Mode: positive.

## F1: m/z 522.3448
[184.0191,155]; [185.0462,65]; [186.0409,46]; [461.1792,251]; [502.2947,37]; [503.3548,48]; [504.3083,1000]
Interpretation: Tentatively the lipid LPC 18:2 (C26H50NO7P, [M+H]+). What was isolated is the M+2 isotope of that ion. RT = 420 s

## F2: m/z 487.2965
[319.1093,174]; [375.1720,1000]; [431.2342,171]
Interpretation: Tentatively CC(C)(C)c1cc2c(c(C(C)(C)C)c1)OP(=O)(O)Oc1c(cc(C(C)(C)C)cc1C(C)(C)C)C2 (C29H43O4P, [M+H]+). Class: Organic phosphoric acids and derivatives. RT = 356 s.
Structure candidates for C29H43O4P [M+H]+, most likely first: CC(C)(C)c1cc2c(c(C(C)(C)C)c1)OP(=O)(O)Oc1c(cc(C(C)(C)C)cc1C(C)(C)C)C2, p=54%; CC(C)(C)c1ccc2c(C(C)(C)C)c1Cc1c(C(C)(C)C)ccc(c1C(C)(C)C)OP(=O)(O)O2, p=4%; COP1(=O)Oc2c(cc(C(C)(C)C)cc2C(C)(C)C)-c2cc(C(C)(C)C)cc(C(C)(C)C)c2O1, p=4%; CC(C)(C)c1cc2c(c(C(C)(C)C)c1)Cc1c(cc(C(C)(C)C)cc1C(C)(C)C)OP(=O)(O)O2, p=4%; something else, p=34%
Peak formulas, by exact mass: 319.1093 = C17H20O4P+ loss of C12H24; 375.1720 = C21H28O4P+ loss of C8H16; 431.2342 = C25H36O4P+ loss of C4H8

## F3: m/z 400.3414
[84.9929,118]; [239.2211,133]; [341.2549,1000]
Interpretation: Tentative composition C23H46NO4+. RT = 433 s

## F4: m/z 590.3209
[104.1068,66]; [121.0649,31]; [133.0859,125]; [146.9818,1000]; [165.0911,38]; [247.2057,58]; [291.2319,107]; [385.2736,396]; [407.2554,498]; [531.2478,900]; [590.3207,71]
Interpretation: Likely the lipid LPC 22:6 (C30H50NO7P, [M+Na]+). RT = 386 s.
Peak formulas, by exact mass: 104.1068 = C5H14NO+; 146.9818 = C2H5NaO4P+; 247.2057 = C17H27O+; 291.2319 = C19H31O2+; 385.2736 = C25H37O3+; 531.2478 = C27H41NaO7P+ loss of C3H9N; 590.3207 = C30H50NNaO7P+ precursor

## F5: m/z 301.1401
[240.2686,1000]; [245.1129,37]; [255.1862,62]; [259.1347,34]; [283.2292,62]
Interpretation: Ion formula C16H22NaO4+; adduct and structure open. Another ion of the same compound would help confirm this. Some main peaks are unassigned, so the spectrum may be mixed. RT = 385 s

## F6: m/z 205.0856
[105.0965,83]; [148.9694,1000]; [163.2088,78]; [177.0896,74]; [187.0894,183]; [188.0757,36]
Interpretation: Tentative composition C12H13O3+. This scan alone may not settle the call. Some main peaks are unassigned, so the spectrum may be mixed. RT = 418 s

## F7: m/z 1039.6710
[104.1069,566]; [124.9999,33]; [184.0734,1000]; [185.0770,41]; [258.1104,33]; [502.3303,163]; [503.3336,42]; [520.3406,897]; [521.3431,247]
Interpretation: Tentative composition C52H101N2O14P2+. Class: Glycerophospholipids. RT = 410 s.
Peak formulas, by exact mass: 104.1069 = C5H14NO+; 184.0734 = C5H15NO4P+

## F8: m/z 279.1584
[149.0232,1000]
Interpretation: Tentatively Dibutyl phthalate, CCCCOC(=O)c1ccccc1C(=O)OCCCC or a related isomer (C16H22O4, [M+H]+). RT = 448 s.
Structure candidates for C16H22O4 [M+H]+, most likely first: Dibutyl phthalate, CCCCOC(=O)c1ccccc1C(=O)OCCCC, p=52%; Diisobutyl phthalate, CC(C)COC(=O)c1ccccc1C(=O)OCC(C)C, p=7%; MEHP, CCCCC(CC)COC(=O)c1ccccc1C(=O)O, p=5%; something else, p=36%
Peak formulas, by exact mass: 149.0232 = C8H5O3+ loss of C8H18O

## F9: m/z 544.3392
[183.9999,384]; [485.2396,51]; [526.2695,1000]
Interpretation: Tentative composition C28H51NO7P+. Some main peaks are unassigned, so the spectrum may be mixed. RT = 430 s

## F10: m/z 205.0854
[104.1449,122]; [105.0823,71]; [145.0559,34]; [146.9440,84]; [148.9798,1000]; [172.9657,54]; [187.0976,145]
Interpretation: Tentative composition C12H13O3+. This scan alone may not settle the call. Some main peaks are unassigned, so the spectrum may be mixed. RT = 441 s

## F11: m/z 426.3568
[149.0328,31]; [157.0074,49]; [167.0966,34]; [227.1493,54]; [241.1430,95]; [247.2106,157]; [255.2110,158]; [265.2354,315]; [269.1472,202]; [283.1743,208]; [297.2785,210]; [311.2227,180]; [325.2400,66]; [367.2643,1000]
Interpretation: Tentative composition C25H48NO4+. This scan alone may not settle the call. Some main peaks are unassigned, so the spectrum may be mixed. RT = 448 s

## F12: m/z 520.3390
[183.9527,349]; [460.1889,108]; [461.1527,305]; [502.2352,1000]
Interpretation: Ion formula C26H51NO7P+; adduct and structure open. This scan alone may not settle the call. Some main peaks are unassigned, so the spectrum may be mixed. RT = 435 s

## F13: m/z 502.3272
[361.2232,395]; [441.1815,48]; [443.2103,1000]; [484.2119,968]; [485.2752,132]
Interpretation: Tentative composition C26H49NO6P+. This scan alone may not settle the call. Some main peaks are unassigned, so the spectrum may be mixed. RT = 412 s

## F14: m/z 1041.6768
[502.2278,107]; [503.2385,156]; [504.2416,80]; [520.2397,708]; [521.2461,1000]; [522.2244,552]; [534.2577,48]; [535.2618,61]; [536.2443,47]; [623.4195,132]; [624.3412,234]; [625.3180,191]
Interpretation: Tentative composition C52H101N2O14P2+. What was isolated is the M+2 isotope of that ion. RT = 412 s

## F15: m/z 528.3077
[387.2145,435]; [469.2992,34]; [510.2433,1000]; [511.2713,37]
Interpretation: Ion formula C27H47NO7P+; adduct and structure open. This scan alone may not settle the call. Some main peaks are unassigned, so the spectrum may be mixed. RT = 429 s

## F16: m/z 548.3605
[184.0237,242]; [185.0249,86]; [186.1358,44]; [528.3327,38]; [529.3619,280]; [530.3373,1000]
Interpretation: Tentative composition C28H53NO7P+. What was isolated is the M+2 isotope of that ion. RT = 438 s

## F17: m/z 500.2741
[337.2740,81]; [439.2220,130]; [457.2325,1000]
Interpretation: Tentatively the lipid LPE 18:2 (C23H44NO7P, [M+Na]+). RT = 422 s.
Peak formulas, by exact mass: 337.2740 = C21H37O3+ loss of C2H7NNaO4P; 439.2220 = C21H37NaO6P+ loss of C2H7NO; 457.2325 = C21H39NaO7P+ loss of C2H5N

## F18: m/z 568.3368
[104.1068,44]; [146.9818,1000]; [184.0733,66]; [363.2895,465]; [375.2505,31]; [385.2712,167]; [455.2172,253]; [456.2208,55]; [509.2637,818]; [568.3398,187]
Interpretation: Likely the lipid LPC 20:3 (C28H52NO7P, [M+Na]+). This scan alone may not settle the call. RT = 421 s.
Peak formulas, by exact mass: 104.1068 = C5H14NO+; 146.9818 = C2H5NaO4P+; 363.2895 = C23H39O3+; 455.2172 = C21H37NaO7P+ loss of C7H15N; 509.2637 = C25H43NaO7P+ loss of C3H9N; 568.3398 = C28H52NNaO7P+ precursor

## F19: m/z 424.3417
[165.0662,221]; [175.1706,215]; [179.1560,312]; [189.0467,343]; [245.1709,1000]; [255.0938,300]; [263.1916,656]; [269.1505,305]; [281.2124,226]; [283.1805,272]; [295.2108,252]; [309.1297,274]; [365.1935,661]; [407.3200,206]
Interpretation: Tentative composition C25H46NO4+. Some main peaks are unassigned, so the spectrum may be mixed. RT = 397 s

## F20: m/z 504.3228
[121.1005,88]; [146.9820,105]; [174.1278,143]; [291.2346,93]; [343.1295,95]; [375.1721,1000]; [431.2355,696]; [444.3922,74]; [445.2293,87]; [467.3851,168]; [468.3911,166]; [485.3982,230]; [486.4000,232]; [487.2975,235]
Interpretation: Tentatively CC(C)(C)c1cc2c(c(C(C)(C)C)c1)OP(=O)(O)Oc1c(cc(C(C)(C)C)cc1C(C)(C)C)C2 (C29H43O4P, [M+NH4]+). RT = 378 s.
Structure candidates for C29H43O4P [M+NH4]+, most likely first: CC(C)(C)c1cc2c(c(C(C)(C)C)c1)OP(=O)(O)Oc1c(cc(C(C)(C)C)cc1C(C)(C)C)C2, p=57%; something else, p=43%
Peak formulas, by exact mass: 121.1005 = C9H13+; 174.1278 = C12H16N+; 375.1721 = C21H28O4P+ loss of C8H19N; 431.2355 = C25H36O4P+ loss of C4H11N; 487.2975 = C29H44O4P+ loss of NH3

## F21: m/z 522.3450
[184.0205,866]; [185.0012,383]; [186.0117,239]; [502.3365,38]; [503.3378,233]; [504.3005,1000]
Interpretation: Tentative composition C26H51NO7P+. What was isolated is the M+2 isotope of that ion. RT = 397 s

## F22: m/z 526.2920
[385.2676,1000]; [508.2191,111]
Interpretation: Ion formula C27H45NO7P+; adduct and structure open. This scan alone may not settle the call. RT = 391 s

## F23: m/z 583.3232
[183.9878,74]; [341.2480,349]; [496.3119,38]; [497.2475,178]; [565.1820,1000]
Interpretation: Tentative composition C32H48NaO8+. This scan alone may not settle the call. Some main peaks are unassigned, so the spectrum may be mixed. RT = 444 s

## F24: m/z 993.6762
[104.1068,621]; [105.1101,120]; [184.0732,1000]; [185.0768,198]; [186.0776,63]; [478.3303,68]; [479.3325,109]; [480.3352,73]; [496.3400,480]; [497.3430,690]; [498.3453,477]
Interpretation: Tentative composition C48H101N2O14P2+. What was isolated is the M+2 isotope of that ion. RT = 451 s

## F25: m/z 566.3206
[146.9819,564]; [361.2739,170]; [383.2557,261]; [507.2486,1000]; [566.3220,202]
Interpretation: Likely the lipid LPC 20:4 (C28H50NO7P, [M+Na]+). RT = 388 s.
Peak formulas, by exact mass: 146.9819 = C2H5NaO4P+; 361.2739 = C23H37O3+; 507.2486 = C25H41NaO7P+ loss of C3H9N; 566.3220 = C28H50NNaO7P+ precursor

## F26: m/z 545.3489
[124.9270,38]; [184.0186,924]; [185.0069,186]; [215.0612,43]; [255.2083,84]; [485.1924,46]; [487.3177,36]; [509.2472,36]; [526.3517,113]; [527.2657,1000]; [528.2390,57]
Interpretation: Tentative composition C31H50N2O4P+. Another ion of the same compound would help confirm this. Some main peaks are unassigned, so the spectrum may be mixed. RT = 377 s

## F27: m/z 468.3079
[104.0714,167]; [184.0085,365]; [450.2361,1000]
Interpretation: Tentative composition C22H47NO7P+. This scan alone may not settle the call. Some main peaks are unassigned, so the spectrum may be mixed. RT = 371 s

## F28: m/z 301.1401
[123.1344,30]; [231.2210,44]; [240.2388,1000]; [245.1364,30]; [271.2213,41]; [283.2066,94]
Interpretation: Ion formula C16H22NaO4+; adduct and structure open. Another ion of the same compound would help confirm this. RT = 417 s

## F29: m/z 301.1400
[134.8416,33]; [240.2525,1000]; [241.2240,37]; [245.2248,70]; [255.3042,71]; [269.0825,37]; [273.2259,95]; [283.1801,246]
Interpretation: Ion formula C16H22NaO4+; adduct and structure open. Another ion of the same compound would help confirm this. Some main peaks are unassigned, so the spectrum may be mixed. RT = 440 s

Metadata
Acquired on: LTQ Velos ETD
Method: LC-MS/MS lipidomics positive mode
Run type: pooled QC
Study: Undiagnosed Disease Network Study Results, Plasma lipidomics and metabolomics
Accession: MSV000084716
